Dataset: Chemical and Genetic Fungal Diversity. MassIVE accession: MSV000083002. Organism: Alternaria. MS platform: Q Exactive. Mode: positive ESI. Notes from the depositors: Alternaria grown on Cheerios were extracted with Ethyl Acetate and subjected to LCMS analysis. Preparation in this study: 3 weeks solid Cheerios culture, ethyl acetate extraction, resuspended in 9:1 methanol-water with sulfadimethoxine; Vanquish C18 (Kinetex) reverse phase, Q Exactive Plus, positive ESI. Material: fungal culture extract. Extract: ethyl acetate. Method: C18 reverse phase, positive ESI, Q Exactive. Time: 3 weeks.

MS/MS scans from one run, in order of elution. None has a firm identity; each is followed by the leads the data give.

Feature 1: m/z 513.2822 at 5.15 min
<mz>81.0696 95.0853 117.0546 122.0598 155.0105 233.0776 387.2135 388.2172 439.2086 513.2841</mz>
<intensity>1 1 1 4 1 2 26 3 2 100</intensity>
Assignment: C28H42NaO7+; most likely C28H42O7 as [M+Na]+. No structure assigned. (p = 0.71).
Peaks:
81.0696: C6H9+
95.0853: C7H11+
117.0546: C5H9O3+
233.0776: C11H14NaO4+
387.2135: C21H32NaO5+ (loss of C7H10O2)
439.2086: C24H32NaO6+ (loss of C4H10O)
513.2841: C28H42NaO7+ precursor

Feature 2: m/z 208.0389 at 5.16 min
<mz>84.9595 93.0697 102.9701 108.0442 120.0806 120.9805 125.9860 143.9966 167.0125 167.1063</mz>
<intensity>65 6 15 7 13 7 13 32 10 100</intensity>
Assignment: Likely calcium adduct ion: CaC7H10N3O2+. (p = 0.53)

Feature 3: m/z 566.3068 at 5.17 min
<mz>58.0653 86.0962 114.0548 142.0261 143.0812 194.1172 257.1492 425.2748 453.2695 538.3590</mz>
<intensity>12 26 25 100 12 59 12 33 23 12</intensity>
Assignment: C26H49NO10P+; most likely C26H48NO10P as [M+H]+. No structure assigned. (p = 0.89).
Peaks:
58.0653: C3H8N+
86.0962: C5H12N+
114.0548: C5H8NO2+
142.0261: C2H9NO4P+
194.1172: C11H16NO2+
